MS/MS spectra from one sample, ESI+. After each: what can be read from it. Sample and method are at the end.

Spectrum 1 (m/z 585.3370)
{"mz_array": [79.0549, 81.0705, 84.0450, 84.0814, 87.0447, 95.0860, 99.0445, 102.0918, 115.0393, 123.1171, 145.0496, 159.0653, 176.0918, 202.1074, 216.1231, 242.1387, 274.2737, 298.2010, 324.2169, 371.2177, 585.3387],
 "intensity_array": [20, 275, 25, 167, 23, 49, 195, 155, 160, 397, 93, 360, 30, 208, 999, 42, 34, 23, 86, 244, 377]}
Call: Ion formula probably C29H49N2O10+. Observed at 9.3 min.
Annotated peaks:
- m/z 585.3387 C29H49N2O10+ precursor
- m/z 371.2177 C18H31N2O6+
- m/z 324.2169 C18H30NO4+
- m/z 242.1387 C12H20NO4+
- m/z 216.1231 C10H18NO4+
- m/z 202.1074 C9H16NO4+
- m/z 159.0653 C7H11O4+
- m/z 145.0496 C6H9O4+
- m/z 123.1171 C9H15+
- m/z 115.0393 C5H7O3+
- m/z 102.0918 C5H12NO+
- m/z 99.0445 C5H7O2+
- m/z 95.0860 C7H11+
- m/z 84.0814 C5H10N+
- m/z 81.0705 C6H9+

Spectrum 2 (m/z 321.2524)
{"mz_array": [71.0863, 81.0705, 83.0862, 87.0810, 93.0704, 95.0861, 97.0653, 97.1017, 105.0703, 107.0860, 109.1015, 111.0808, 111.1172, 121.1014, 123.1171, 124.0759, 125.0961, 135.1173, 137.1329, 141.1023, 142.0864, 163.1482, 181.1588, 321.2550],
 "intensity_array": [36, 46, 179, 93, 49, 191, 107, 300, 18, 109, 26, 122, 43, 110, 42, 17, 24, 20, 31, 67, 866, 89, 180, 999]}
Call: Ion formula probably C19H33N2O2+. Observed at 9.3 min.
Annotated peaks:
- m/z 321.2550 C19H33N2O2+ precursor
- m/z 181.1588 C12H21O+
- m/z 163.1482 C12H19+
- m/z 142.0864 C7H12NO2+
- m/z 141.1023 C7H13N2O+
- m/z 123.1171 C9H15+
- m/z 121.1014 C9H13+
- m/z 111.1172 C8H15+
- m/z 111.0808 C7H11O+
- m/z 107.0860 C8H11+
- m/z 97.1017 C7H13+
- m/z 97.0653 C6H9O+
- m/z 95.0861 C7H11+
- m/z 93.0704 C7H9+
- m/z 87.0810 C5H11O+
- m/z 83.0862 C6H11+
- m/z 81.0705 C6H9+
- m/z 71.0863 C5H11+

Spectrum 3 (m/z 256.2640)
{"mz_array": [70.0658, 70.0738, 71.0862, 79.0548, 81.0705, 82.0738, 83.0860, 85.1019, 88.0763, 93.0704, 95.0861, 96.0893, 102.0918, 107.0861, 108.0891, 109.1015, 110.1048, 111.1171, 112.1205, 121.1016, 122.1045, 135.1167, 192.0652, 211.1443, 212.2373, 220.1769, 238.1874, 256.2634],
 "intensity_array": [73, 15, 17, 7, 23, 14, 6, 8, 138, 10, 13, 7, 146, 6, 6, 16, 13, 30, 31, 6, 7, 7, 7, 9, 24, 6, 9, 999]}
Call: Likely formula C16H33NO ([M+H]+, ion C16H34NO+). Observed at 9.4 min.
Annotated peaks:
- m/z 256.2634 C16H34NO+ precursor
- m/z 212.2373 C14H30N+ loss of C2H4O
- m/z 135.1167 C10H15+
- m/z 121.1016 C9H13+
- m/z 111.1171 C8H15+
- m/z 109.1015 C8H13+
- m/z 107.0861 C8H11+
- m/z 102.0918 C5H12NO+
- m/z 95.0861 C7H11+
- m/z 93.0704 C7H9+
- m/z 88.0763 C4H10NO+
- m/z 85.1019 C6H13+
- m/z 83.0860 C6H11+
- m/z 81.0705 C6H9+
- m/z 79.0548 C6H7+
- m/z 71.0862 C5H11+
- m/z 70.0658 C4H8N+
Structure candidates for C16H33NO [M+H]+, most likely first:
- Palmitamide, CCCCCCCCCCCCCCCC(N)=O 0.14
- something else 0.86

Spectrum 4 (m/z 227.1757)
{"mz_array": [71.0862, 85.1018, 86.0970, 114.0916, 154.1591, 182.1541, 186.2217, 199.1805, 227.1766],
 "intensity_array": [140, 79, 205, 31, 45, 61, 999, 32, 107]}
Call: The ion is C12H23N2O2+. A better scan would help confirm this. Some main peaks are unassigned, so the spectrum may be mixed. Observed at 9.4 min.

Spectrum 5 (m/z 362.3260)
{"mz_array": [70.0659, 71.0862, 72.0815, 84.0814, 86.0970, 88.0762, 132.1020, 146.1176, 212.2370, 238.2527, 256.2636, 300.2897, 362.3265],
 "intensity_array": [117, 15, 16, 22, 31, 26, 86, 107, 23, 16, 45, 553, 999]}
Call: Tentatively CCCCCCCCCCCCN(CCOCCO)CCOCCO or a related isomer (C20H43NO4, [M+H]+). Observed at 9.5 min.
Annotated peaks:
- m/z 362.3265 C20H44NO4+ precursor
- m/z 300.2897 C18H38NO2+ loss of C2H6O2
- m/z 256.2636 C16H34NO+
- m/z 212.2370 C14H30N+
- m/z 146.1176 C7H16NO2+
- m/z 132.1020 C6H14NO2+
- m/z 88.0762 C4H10NO+
- m/z 86.0970 C5H12N+
- m/z 70.0659 C4H8N+
Structure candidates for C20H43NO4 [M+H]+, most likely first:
- CCCCCCCCCCCCN(CCOCCO)CCOCCO 0.64
- something else 0.36

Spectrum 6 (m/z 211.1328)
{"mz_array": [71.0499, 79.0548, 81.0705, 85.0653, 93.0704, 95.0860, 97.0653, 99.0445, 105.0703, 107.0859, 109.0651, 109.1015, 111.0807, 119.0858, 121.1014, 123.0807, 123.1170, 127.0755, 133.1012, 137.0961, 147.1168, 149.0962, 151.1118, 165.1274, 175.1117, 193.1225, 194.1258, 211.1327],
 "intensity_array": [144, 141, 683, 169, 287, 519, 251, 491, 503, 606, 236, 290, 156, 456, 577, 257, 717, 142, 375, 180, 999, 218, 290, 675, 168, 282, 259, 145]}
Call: The ion is C12H19O3+. Observed at 9.5 min.
Annotated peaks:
- m/z 211.1327 C12H19O3+ precursor
- m/z 193.1225 C12H17O2+ loss of H2O
- m/z 175.1117 C12H15O+ loss of 2 H2O
- m/z 165.1274 C11H17O+ loss of CH2O2
- m/z 151.1118 C10H15O+ loss of C2H4O2
- m/z 149.0962 C10H13O+ loss of C2H6O2
- m/z 147.1168 C11H15+ loss of CH2O2 + H2O
- m/z 137.0961 C9H13O+ loss of C3H6O2
- m/z 133.1012 C10H13+ loss of C2H6O3
- m/z 127.0755 C7H11O2+ loss of C5H8O
- m/z 123.1170 C9H15+ loss of C3H4O3
- m/z 123.0807 C8H11O+ loss of C4H8O2
- m/z 121.1014 C9H13+ loss of C3H6O3
- m/z 119.0858 C9H11+ loss of C3H8O3
- m/z 111.0807 C7H11O+
- m/z 109.1015 C8H13+
- m/z 109.0651 C7H9O+
- m/z 107.0859 C8H11+
- m/z 105.0703 C8H9+
- m/z 99.0445 C5H7O2+
- m/z 97.0653 C6H9O+
- m/z 95.0860 C7H11+
- m/z 93.0704 C7H9+
- m/z 85.0653 C5H9O+
- m/z 81.0705 C6H9+
- m/z 79.0548 C6H7+
- m/z 71.0499 C4H7O+

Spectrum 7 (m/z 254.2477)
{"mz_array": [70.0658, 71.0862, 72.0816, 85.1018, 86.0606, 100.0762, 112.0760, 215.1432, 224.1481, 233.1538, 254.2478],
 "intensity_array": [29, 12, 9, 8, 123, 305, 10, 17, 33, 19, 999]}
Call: Likely formula C16H31NO ([M+H]+, ion C16H32NO+). Observed at 9.5 min.
Annotated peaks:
- m/z 254.2478 C16H32NO+ precursor
- m/z 100.0762 C5H10NO+
- m/z 86.0606 C4H8NO+
- m/z 71.0862 C5H11+
- m/z 70.0658 C4H8N+

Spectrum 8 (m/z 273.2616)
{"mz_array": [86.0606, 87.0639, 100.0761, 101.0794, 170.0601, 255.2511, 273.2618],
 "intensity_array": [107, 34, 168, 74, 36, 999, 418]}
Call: Ion formula probably C16H34NO2+. What was isolated is the M+1 isotope of that ion. Observed at 9.5 min.

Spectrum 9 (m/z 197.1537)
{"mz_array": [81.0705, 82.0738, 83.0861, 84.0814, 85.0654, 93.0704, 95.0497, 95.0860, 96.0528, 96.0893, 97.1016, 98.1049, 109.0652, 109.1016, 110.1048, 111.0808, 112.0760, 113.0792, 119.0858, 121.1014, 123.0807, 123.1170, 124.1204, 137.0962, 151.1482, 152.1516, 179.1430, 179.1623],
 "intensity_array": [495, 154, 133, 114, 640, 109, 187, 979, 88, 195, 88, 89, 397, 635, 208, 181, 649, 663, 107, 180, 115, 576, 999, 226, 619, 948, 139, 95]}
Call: Losses from the precursor: H2O to 179.1430, CH2O2 to 151.1482. Low-mass fragments fit 151.1482 C11H19+, 137.0962 C9H13O+, 123.1170 C9H15+, 123.0807 C8H11O+, 121.1014 C9H13+, 111.0808 C7H11O+, 109.1016 C8H13+, 109.0652 C7H9O+, 97.1016 C7H13+, 95.0860 C7H11+, 95.0497 C6H7O+, 93.0704 C7H9+, 85.0654 C5H9O+, 83.0861 C6H11+, 81.0705 C6H9+. No formula scored well. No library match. Observed at 9.5 min.

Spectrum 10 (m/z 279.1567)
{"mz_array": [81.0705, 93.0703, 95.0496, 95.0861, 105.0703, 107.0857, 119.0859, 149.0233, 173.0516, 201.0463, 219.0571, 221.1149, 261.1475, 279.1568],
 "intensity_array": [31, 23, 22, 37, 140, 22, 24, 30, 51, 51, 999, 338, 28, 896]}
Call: Likely formula C14H24O4 ([M+Na]+, ion C14H24NaO4+). Observed at 9.6 min.

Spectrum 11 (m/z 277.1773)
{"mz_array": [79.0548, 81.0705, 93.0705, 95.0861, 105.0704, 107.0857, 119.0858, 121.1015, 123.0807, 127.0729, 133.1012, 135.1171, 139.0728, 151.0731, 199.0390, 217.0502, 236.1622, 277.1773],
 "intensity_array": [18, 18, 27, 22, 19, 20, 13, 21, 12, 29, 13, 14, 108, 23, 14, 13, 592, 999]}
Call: Ion formula probably C15H26NaO3+. A better scan would help confirm this. Observed at 9.6 min.

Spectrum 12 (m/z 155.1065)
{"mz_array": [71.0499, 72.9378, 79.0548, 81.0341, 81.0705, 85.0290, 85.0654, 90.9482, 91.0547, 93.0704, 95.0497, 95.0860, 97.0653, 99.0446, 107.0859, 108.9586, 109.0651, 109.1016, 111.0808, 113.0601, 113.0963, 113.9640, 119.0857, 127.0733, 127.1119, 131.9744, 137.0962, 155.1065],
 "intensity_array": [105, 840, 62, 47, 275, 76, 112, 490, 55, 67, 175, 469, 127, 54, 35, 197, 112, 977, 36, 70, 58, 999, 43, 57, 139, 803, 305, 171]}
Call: Likely formula C9H14O2 ([M+H]+, ion C9H15O2+). Some main peaks are unassigned, so the spectrum may be mixed. Observed at 9.6 min.

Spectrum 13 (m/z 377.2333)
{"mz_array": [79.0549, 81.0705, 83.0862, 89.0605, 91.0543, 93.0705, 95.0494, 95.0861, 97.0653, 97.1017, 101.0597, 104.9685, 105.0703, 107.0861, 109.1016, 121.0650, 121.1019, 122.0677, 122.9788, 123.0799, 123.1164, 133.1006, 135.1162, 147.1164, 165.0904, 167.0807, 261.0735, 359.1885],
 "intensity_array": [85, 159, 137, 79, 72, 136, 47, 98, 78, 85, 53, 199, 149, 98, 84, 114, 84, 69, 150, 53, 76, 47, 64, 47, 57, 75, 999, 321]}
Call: Ion formula probably C22H33O5+. Observed at 9.6 min.

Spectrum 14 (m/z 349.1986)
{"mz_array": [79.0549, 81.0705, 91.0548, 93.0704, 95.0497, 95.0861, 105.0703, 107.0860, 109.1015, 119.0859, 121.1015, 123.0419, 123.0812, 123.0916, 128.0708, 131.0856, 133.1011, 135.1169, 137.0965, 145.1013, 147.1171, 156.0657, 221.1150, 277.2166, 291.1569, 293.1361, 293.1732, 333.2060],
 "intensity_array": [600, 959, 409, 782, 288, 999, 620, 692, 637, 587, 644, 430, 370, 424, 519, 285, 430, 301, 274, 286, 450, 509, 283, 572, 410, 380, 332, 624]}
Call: Ion formula probably C18H30NaO5+. This spectrum alone may not be enough to confirm it. Observed at 9.6 min.
Annotated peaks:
- m/z 293.1732 C15H26NaO4+ loss of C3H4O
- m/z 293.1361 C14H22NaO5+ loss of C4H8
- m/z 291.1569 C15H24NaO4+ loss of C3H6O
- m/z 221.1150 C11H18NaO3+
- m/z 147.1171 C11H15+
- m/z 145.1013 C11H13+
- m/z 137.0965 C9H13O+
- m/z 135.1169 C10H15+
- m/z 133.1011 C10H13+
- m/z 131.0856 C10H11+
- m/z 123.0812 C8H11O+
- m/z 123.0419 C5H8NaO2+
- m/z 121.1015 C9H13+
- m/z 119.0859 C9H11+
- m/z 109.1015 C8H13+
- m/z 107.0860 C8H11+
- m/z 105.0703 C8H9+
- m/z 95.0861 C7H11+
- m/z 95.0497 C6H7O+
- m/z 93.0704 C7H9+
- m/z 91.0548 C7H7+
- m/z 81.0705 C6H9+
- m/z 79.0549 C6H7+

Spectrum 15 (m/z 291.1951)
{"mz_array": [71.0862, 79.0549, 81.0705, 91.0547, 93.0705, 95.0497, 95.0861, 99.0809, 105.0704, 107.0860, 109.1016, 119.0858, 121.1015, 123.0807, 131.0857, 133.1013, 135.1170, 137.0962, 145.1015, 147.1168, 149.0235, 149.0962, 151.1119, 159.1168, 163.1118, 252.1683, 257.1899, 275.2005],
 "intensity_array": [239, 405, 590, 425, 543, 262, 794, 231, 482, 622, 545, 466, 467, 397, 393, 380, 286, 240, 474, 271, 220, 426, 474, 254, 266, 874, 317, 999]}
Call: Low-mass fragments fit 163.1118 C11H15O+, 159.1168 C12H15+, 151.1119 C10H15O+, 149.0962 C10H13O+, 147.1168 C11H15+, 145.1015 C11H13+, 137.0962 C9H13O+, 135.1170 C10H15+, 133.1013 C10H13+, 131.0857 C10H11+, 123.0807 C8H11O+, 121.1015 C9H13+, 119.0858 C9H11+, 109.1016 C8H13+, 107.0860 C8H11+, 105.0704 C8H9+, 99.0809 C6H11O+, 95.0861 C7H11+, 95.0497 C6H7O+, 93.0705 C7H9+, 91.0547 C7H7+, 81.0705 C6H9+, 79.0549 C6H7+. Commonly read as 91.0547 (benzyl or tropylium), though other structures fit. No formula scored well. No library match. Observed at 9.6 min.

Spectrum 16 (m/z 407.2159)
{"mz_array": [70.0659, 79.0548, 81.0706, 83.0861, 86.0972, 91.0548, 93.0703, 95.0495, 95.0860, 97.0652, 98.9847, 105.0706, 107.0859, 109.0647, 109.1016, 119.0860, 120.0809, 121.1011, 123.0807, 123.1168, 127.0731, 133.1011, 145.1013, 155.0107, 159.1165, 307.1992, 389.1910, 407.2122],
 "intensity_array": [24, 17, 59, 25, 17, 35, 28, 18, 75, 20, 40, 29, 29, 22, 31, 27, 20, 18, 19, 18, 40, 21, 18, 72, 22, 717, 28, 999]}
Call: Low-mass fragments fit 95.0860 C7H11+, 81.0706 C6H9+. No formula scored well. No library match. Observed at 9.6 min.

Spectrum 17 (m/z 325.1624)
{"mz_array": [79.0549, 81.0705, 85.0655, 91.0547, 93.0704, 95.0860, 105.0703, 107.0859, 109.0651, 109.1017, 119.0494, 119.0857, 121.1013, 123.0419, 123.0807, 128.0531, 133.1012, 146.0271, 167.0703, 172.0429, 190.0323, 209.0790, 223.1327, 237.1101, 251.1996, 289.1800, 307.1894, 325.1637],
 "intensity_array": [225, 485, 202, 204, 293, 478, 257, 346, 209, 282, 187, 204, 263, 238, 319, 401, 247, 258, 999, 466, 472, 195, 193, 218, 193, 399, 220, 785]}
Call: Ion formula probably C15H26NaO6+. A better scan would help confirm this. Observed at 9.7 min.
Annotated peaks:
- m/z 325.1637 C15H26NaO6+ precursor
- m/z 237.1101 C11H18NaO4+ loss of C4H8O2
- m/z 223.1327 C13H19O3+
- m/z 209.0790 C9H14NaO4+
- m/z 167.0703 C9H11O3+
- m/z 133.1012 C10H13+
- m/z 123.0807 C8H11O+
- m/z 123.0419 C5H8NaO2+
- m/z 121.1013 C9H13+
- m/z 119.0857 C9H11+
- m/z 119.0494 C8H7O+
- m/z 109.1017 C8H13+
- m/z 109.0651 C7H9O+
- m/z 107.0859 C8H11+
- m/z 105.0703 C8H9+
- m/z 95.0860 C7H11+
- m/z 93.0704 C7H9+
- m/z 91.0547 C7H7+
- m/z 85.0655 C5H9O+
- m/z 81.0705 C6H9+
- m/z 79.0549 C6H7+

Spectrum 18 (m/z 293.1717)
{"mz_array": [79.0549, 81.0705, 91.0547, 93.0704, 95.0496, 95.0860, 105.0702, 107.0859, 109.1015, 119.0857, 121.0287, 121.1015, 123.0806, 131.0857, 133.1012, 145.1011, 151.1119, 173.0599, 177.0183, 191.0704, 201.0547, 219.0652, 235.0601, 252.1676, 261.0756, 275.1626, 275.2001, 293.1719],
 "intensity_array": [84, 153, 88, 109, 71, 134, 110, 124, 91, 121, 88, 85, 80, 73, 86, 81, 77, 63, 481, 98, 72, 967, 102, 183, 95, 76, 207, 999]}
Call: Ion formula probably C15H26NaO4+. A better scan would help confirm this. Observed at 9.7 min.

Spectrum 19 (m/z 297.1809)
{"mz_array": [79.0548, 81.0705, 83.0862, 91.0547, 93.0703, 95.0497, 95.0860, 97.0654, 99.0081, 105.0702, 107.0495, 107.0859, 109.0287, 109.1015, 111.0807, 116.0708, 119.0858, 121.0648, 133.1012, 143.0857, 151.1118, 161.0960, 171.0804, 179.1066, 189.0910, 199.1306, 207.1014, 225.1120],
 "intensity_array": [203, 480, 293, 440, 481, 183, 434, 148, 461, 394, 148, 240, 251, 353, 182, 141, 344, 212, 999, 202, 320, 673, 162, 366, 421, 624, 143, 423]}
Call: The ion is C15H25N2O4+. A better scan would help confirm this. Observed at 9.7 min.
Annotated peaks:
- m/z 225.1120 C12H17O4+ loss of C3H8N2
- m/z 207.1014 C12H15O3+ loss of C3H10N2O
- m/z 189.0910 C12H13O2+
- m/z 179.1066 C11H15O2+
- m/z 171.0804 C12H11O+
- m/z 161.0960 C11H13O+
- m/z 151.1118 C10H15O+
- m/z 143.0857 C11H11+
- m/z 133.1012 C10H13+
- m/z 121.0648 C8H9O+
- m/z 119.0858 C9H11+
- m/z 116.0708 C5H10NO2+
- m/z 111.0807 C7H11O+
- m/z 109.1015 C8H13+
- m/z 109.0287 C6H5O2+
- m/z 107.0859 C8H11+
- m/z 107.0495 C7H7O+
- m/z 105.0702 C8H9+
- m/z 99.0081 C4H3O3+
- m/z 97.0654 C6H9O+
- m/z 95.0860 C7H11+
- m/z 95.0497 C6H7O+
- m/z 93.0703 C7H9+
- m/z 91.0547 C7H7+
- m/z 83.0862 C6H11+
- m/z 81.0705 C6H9+
- m/z 79.0548 C6H7+

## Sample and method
Source given for the study: Streptomyces
Instrument: Q Exactive
Study design: Streptomyces species, including clavulanic acid producers, were grown on solid media and extracted with methanol (M) or PBS. Extracts were compared by untargeted LC-MS/MS to link metabolites to biosynthetic gene clusters. Runs include overexpression and knockout strains versus wild type, several media, environmental samples, media controls and blanks.
Extract: methanol
Dataset: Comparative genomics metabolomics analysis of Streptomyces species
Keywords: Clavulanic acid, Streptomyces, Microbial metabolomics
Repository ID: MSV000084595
